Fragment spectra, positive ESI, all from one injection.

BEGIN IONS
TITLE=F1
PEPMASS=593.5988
109.0994 27
136.0763 16
168.8834 14
190.9039 19
207.1030 21
209.2065 16
252.1149 18
257.0816 17
259.0859 12
261.1086 24
267.2731 29
282.2600 21
293.1185 21
295.1158 16
309.1313 24
309.2774 19
309.3287 266
309.6982 17
310.3099 999 C20H40NO+
311.3128 252
312.3209 16
318.8960 14
327.3365 381 C20H43N2O+
328.3363 103
353.1635 20
357.1622 24
423.2305 17
442.1393 17
444.2024 15
465.2066 26
489.9552 18
575.5823 17
576.6136 17
590.5600 34
591.3950 17
593.5971 471 C38H77N2O2+ (precursor)
END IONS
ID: Tentatively CCCCCCCCCCCCCCCCCC(=O)NCCNC(=O)CCCCCCCCCCCCCCCCC or a related isomer (C38H76N2O2, [M+H]+). Class: Fatty Acyls. This scan alone may not settle the call. (p = 0.61). Observed at 589 s.
Ranked candidates for C38H76N2O2 [M+H]+: CCCCCCCCCCCCCCCCCC(=O)NCCNC(=O)CCCCCCCCCCCCCCCCC: 0.61; other: 0.39

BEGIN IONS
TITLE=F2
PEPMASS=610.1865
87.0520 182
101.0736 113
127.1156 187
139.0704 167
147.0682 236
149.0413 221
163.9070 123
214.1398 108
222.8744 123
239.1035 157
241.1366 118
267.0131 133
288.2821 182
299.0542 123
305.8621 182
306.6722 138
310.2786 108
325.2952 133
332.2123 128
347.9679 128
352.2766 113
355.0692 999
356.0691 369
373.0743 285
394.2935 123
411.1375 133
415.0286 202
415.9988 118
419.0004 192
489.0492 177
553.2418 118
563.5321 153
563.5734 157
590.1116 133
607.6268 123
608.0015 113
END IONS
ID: Likely siloxane background ion. This scan alone may not settle the call. (p = 0.93). Observed at 567 s.

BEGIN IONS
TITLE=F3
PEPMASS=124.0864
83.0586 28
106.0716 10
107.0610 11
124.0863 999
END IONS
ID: Composition C6H10N3+; not identified further. This scan alone may not settle the call. Observed at 508 s.

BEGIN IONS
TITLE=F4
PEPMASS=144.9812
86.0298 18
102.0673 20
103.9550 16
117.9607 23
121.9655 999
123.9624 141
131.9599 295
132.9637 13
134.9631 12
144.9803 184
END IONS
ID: Likely inorganic or metal-containing ion. (p = 0.80). Observed at 587 s.

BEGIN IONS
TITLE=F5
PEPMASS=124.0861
83.0598 23 C4H7N2+ (C2H3N lost)
84.0558 15 C3H6N3+ (C3H4 lost)
94.8965 14
115.9653 12
124.0868 999 C6H10N3+ (precursor)
END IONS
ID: Ion formula probably C6H10N3+. (p = 0.89). Observed at 473 s.

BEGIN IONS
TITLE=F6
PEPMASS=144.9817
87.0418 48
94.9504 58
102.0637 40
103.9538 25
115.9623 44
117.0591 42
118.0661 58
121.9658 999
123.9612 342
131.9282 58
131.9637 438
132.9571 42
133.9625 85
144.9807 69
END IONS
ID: Likely inorganic or metal-containing ion. (p = 0.80). Observed at 552 s.

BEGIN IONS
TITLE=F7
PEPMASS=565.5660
281.2936 247 C18H37N2+
282.2795 999 C18H36NO+
283.2822 168
284.2843 11
299.3065 565 C18H39N2O+
300.3082 111
309.3258 351 C20H41N2+
310.3105 971 C20H40NO+
311.3131 147
312.3161 23
327.3363 535 C20H43N2O+
328.3400 100
547.5546 18
548.5608 16
565.5664 940 C36H73N2O2+ (precursor)
END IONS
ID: [M+H]+ of C36H72N2O2; probably N-[2-(hexadecanoylamino)ethyl]octadecanamide, CCCCCCCCCCCCCCCCCC(=O)NCCNC(=O)CCCCCCCCCCCCCCC or a near isomer. Class: Fatty Acyls. (p = 0.73). Observed at 576 s.
Ranked candidates for C36H72N2O2 [M+H]+: N-[2-(hexadecanoylamino)ethyl]octadecanamide, CCCCCCCCCCCCCCCCCC(=O)NCCNC(=O)CCCCCCCCCCCCCCC: 0.73; other: 0.27

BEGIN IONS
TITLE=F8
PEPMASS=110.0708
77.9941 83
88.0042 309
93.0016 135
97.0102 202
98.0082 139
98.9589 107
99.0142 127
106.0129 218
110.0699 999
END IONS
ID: Ion formula probably C5H8N3+. This scan alone may not settle the call. Observed at 542 s.

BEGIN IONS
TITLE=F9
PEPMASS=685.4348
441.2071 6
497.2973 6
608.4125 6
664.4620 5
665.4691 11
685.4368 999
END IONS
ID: Ion formula probably C42H63NaO4P+. Observed at 574 s.

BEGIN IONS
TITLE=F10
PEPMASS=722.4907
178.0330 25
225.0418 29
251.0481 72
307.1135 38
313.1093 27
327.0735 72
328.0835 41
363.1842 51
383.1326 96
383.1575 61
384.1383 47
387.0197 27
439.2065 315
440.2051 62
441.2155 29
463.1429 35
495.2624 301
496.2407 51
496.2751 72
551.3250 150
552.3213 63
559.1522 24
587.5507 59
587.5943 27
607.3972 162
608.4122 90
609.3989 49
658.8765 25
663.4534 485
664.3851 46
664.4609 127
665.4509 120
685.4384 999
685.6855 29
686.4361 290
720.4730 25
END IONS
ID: Ion formula probably C44H69NO5P+. Observed at 575 s.

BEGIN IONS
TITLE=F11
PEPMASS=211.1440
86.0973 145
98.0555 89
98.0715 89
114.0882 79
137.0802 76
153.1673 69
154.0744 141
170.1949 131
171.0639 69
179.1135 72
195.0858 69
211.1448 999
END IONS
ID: C11H19N2O2+; most likely C11H18N2O2 as [M+H]+. No structure assigned. Observed at 530 s.

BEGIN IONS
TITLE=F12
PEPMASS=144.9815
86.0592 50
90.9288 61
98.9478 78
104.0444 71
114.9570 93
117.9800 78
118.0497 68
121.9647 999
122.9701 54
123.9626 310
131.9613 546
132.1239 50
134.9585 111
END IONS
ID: Likely inorganic or metal-containing ion. (p = 0.80). Observed at 521 s.

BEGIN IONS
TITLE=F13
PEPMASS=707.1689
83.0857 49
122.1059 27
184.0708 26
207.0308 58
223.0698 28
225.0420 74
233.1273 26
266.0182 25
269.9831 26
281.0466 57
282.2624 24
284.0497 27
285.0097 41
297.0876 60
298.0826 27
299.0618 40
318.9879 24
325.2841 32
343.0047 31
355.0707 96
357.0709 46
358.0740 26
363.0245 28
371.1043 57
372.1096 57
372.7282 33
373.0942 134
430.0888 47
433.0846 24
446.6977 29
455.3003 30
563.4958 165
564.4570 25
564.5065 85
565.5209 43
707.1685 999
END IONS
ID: Low-mass fragments fit 83.0857 C6H11+. Observed at 476 s.

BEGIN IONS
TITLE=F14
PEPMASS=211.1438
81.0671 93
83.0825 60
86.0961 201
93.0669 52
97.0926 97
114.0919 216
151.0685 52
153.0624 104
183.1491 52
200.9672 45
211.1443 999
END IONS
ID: Tentatively Cyclo(proline-leucine), CC(C)CC1NC(=O)C2CCCN2C1=O or a related isomer (C11H18N2O2, [M+H]+). Observed at 563 s.

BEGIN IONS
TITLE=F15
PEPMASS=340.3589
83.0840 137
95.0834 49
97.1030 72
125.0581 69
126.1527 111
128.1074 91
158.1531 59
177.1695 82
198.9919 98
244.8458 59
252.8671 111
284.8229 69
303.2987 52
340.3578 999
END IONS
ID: Ion formula probably C22H46NO+. This scan alone may not settle the call. Observed at 507 s.

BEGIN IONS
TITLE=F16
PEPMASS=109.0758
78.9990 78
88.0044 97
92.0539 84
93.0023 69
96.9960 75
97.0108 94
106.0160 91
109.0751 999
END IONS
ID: Ion formula probably C6H9N2+. This scan alone may not settle the call. Observed at 580 s.

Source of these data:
MS platform: maXis
Run type: blank
Method: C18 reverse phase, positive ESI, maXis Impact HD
Dataset: HMP cultures full set
Keywords: bacteria, cultures, gut
MassIVE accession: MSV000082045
